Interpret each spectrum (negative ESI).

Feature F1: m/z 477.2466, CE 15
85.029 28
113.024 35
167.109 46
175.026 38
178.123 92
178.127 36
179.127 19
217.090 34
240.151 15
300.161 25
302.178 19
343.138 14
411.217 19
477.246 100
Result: Not annotated. Retention time: 393 s.

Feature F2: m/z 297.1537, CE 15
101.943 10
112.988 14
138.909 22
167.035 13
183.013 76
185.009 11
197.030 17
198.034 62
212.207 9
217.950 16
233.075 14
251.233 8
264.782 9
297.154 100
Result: Best ion formula, uncertain: C16H25O3S-. The spectrum may be mixed. Retention time: 566 s.

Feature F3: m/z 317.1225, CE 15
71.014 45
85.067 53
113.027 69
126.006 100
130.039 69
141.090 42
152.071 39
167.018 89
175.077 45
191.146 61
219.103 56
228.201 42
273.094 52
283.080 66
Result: Mass differences fit C6H8O6 to 141.090. Retention time: 345 s.

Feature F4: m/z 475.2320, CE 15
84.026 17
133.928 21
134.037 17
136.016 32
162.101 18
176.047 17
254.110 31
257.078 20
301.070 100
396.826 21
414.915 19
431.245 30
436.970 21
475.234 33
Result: Mass differences fit CO2 to 431.245. Retention time: 315 s.

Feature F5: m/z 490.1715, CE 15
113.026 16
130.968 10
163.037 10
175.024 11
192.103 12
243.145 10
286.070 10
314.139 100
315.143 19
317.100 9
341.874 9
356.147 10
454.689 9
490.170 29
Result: Best ion formula, uncertain: C24H28NO10-. (p = 0.81). Retention time: 207 s.

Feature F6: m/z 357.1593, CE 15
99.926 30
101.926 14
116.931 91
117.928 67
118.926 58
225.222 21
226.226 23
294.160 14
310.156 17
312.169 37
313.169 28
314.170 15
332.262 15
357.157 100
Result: Mass differences fit CO2 to 313.169. Retention time: 610 s.

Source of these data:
Mass spectrometer: Waters SYNAPT G2-S
